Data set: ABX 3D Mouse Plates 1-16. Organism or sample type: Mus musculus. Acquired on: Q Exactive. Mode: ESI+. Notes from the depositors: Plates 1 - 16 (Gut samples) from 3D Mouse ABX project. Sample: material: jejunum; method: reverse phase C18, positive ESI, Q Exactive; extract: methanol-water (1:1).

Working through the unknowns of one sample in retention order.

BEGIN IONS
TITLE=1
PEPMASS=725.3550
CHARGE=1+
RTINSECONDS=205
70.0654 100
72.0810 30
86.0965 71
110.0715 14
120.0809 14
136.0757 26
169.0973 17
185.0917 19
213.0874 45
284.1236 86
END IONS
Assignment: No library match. Ranked ion formulas (unconfirmed): C29H53N6O15+, score 0.09. Low-mass fragments fit 169.0973 C8H13N2O2+, 136.0757 C8H10NO+, 120.0809 C8H10N+, 110.0715 C5H8N3+, 86.0965 C5H12N+, 72.0810 C4H10N+, 70.0654 C4H8N+.

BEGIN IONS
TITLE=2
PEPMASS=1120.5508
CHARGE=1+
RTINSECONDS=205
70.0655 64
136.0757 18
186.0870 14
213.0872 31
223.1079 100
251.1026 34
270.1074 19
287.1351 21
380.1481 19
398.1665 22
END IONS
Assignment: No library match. Formula: undetermined. Low-mass fragments fit 136.0757 C8H10NO+, 70.0655 C4H8N+.

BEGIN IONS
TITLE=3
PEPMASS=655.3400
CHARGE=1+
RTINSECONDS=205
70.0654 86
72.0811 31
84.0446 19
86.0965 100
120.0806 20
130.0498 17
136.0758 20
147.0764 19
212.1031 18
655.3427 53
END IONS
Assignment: Ion C31H48N6NaO8+, likely [M+Na]+ of C31H48N6O8; structure open. This ion alone may not settle the call.
Peak formulas, by exact mass: 70.0654: C4H8N+; 72.0811: C4H10N+; 84.0446: C4H6NO+; 86.0965: C5H12N+; 120.0806: C8H10N+; 130.0498: C5H8NO3+; 136.0758: C8H10NO+; 147.0764: C5H11N2O3+; 212.1031: C9H14N3O3+; 655.3427: precursor
